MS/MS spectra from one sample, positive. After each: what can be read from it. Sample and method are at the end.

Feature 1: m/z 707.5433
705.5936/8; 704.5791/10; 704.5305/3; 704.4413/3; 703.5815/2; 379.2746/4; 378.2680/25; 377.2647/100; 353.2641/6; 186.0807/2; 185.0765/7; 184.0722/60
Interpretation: A weak lead: PC 30:0, C38H76NO8P, [M+H]+. What was isolated is the M+1 isotope of that ion. Elutes at 9.5 min.

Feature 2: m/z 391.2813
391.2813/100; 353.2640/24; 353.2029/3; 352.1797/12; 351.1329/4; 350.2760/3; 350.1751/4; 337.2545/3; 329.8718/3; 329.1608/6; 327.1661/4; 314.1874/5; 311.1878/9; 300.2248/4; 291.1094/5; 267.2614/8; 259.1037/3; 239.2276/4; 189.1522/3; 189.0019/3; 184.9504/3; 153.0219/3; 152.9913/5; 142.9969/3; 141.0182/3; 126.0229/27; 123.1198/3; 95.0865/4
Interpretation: Tentative composition C22H40NaO4+. This ion alone may not settle the call. Elutes at 9.5 min.

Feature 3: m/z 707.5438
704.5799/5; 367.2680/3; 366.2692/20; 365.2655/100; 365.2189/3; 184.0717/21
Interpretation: Tentative composition C40H76NaO8+. Elutes at 9.2 min.
Peak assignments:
184.0717: C9H12O4+•

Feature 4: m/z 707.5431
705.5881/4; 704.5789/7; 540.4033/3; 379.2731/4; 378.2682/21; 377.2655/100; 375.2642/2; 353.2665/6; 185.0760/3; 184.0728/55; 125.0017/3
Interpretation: Tentative composition C38H77NO8P+. What was isolated is the M+1 isotope of that ion. Elutes at 9.5 min.

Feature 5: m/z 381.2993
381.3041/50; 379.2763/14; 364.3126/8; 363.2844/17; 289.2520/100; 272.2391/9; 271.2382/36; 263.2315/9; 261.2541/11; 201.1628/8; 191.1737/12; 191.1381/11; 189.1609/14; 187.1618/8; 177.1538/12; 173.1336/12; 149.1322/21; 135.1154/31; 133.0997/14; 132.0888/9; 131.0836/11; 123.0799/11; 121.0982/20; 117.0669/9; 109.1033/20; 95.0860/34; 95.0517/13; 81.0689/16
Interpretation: Probably MG 20:3, C23H40O4, as [M+H]+. Elutes at 9.4 min.
Peak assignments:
81.0689: C6H9+
95.0860: C7H11+
123.0799: C8H11O+
133.0997: C10H13+
135.1154: C10H15+
149.1322: C11H17+
201.1628: C15H21+
289.2520: C20H33O+

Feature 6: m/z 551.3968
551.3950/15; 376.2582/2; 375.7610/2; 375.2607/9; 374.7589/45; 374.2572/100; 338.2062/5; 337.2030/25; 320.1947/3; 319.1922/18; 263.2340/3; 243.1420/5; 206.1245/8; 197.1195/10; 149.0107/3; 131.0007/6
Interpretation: Tentative composition C31H56N2O4P+. This ion alone may not settle the call. Elutes at 9.1 min.

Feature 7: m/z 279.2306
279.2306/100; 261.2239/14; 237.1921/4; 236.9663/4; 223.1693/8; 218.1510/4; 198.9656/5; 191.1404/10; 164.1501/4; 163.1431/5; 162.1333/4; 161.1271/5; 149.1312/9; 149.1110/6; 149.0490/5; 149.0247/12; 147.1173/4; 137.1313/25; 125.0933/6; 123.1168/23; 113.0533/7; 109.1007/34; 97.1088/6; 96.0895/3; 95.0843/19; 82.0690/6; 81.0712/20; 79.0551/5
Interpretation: Ion formula C18H31O2+; adduct and structure open. Elutes at 9.2 min.

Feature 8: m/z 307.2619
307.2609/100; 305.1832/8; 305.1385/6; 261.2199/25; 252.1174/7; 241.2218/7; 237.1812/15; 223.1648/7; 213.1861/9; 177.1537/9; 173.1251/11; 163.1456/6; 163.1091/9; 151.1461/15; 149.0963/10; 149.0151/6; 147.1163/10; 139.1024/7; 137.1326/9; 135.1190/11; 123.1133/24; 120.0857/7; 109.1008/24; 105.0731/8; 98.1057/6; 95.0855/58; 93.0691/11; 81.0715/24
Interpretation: Ion formula C20H35O2+; adduct and structure open. Elutes at 9.4 min.

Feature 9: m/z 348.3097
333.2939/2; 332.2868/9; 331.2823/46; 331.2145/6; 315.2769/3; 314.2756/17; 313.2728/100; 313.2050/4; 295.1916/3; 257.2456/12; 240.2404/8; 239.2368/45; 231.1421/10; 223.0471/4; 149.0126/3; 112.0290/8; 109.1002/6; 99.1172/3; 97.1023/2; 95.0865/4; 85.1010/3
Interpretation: A weak lead: MG 16:0, C19H38O4, [M+NH4]+. Elutes at 9.5 min.
Peak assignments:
109.1002: C8H13+
239.2368: C16H31O+
257.2456: C16H33O2+
313.2728: C19H37O3+
331.2823: C19H39O4+

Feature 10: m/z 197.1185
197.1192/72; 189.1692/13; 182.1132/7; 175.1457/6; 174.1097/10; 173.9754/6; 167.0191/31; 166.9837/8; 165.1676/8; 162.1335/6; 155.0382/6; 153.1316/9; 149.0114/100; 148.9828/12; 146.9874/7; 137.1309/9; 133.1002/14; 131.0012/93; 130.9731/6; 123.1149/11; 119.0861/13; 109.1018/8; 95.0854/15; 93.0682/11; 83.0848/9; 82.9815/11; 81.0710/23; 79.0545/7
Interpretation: Low-mass fragments fit 119.0861 C9H11+, 109.1018 C8H13+, 95.0854 C7H11+, 79.0545 C6H7+. Elutes at 9.1 min.

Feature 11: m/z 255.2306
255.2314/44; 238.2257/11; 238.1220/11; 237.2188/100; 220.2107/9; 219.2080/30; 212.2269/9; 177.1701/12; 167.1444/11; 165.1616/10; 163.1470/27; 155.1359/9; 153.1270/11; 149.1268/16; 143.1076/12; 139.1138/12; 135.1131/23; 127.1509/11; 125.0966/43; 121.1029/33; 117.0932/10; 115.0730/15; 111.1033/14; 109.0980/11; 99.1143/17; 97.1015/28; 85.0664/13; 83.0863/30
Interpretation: Ion formula C16H31O2+; adduct and structure open. Elutes at 9.5 min.

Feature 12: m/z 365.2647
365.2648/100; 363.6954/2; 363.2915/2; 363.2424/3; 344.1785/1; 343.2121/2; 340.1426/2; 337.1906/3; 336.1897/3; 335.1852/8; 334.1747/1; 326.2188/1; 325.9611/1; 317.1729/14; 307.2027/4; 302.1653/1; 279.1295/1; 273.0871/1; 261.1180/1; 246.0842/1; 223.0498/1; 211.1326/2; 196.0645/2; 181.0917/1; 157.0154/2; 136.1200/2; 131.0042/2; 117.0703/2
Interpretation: Tentative composition C20H38NaO4+. This ion alone may not settle the call. Elutes at 9.2 min.

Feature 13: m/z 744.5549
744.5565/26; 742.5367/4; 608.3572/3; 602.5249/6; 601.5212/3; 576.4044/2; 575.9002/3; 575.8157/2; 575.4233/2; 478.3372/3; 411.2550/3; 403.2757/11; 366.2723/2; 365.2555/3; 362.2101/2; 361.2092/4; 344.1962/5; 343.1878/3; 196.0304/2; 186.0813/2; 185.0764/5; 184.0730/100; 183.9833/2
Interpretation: Tentative composition C41H79NO8P+. Elutes at 9.3 min.
Peak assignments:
184.0730: C5H15NO4P+
344.1962: C17H31NO4P+
602.5249: C35H73NO4P+
744.5565: C41H79NO8P+ (precursor)

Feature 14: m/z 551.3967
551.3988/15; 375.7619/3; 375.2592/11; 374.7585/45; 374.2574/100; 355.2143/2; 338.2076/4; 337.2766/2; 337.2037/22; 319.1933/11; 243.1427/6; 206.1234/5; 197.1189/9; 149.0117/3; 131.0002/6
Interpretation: Tentative composition C31H56N2O4P+. This ion alone may not settle the call. Elutes at 9.2 min.

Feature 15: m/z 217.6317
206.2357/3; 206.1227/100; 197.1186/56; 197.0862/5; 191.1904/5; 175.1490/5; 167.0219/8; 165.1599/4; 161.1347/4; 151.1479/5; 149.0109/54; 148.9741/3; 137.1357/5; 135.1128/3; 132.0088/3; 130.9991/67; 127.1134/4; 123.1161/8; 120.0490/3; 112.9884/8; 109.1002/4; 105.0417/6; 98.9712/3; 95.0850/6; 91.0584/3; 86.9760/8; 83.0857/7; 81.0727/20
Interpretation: Unassigned. Elutes at 9.2 min.

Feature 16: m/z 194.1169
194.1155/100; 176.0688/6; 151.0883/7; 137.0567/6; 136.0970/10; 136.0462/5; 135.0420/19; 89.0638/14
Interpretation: Tentative composition C11H16NO2+. Elutes at 9.3 min.

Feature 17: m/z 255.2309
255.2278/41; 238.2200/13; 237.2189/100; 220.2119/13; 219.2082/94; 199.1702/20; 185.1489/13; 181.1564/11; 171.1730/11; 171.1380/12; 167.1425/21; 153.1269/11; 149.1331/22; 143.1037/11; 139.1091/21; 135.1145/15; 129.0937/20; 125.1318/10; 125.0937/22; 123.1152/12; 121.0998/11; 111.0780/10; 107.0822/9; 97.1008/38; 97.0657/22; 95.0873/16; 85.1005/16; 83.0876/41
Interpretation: Ion formula C16H31O2+; adduct and structure open. This scan alone may not settle the call. Elutes at 9.5 min.

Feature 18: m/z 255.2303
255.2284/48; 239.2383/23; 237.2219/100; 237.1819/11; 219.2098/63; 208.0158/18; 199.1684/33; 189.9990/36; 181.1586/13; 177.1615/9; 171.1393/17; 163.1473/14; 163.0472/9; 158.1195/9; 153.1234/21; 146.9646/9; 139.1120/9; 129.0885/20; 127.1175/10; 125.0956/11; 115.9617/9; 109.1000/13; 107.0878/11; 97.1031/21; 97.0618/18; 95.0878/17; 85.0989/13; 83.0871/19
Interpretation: Ion formula C16H31O2+; adduct and structure open. Elutes at 9.5 min.

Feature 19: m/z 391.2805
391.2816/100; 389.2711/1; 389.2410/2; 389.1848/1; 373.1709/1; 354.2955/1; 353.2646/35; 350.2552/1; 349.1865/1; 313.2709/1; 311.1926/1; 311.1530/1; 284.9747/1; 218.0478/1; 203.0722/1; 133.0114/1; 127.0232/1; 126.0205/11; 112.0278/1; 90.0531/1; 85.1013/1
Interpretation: Tentative composition C22H40NaO4+. This ion alone may not settle the call. Elutes at 9.5 min.

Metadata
Species: Mus musculus
MS platform: maXis
Preparation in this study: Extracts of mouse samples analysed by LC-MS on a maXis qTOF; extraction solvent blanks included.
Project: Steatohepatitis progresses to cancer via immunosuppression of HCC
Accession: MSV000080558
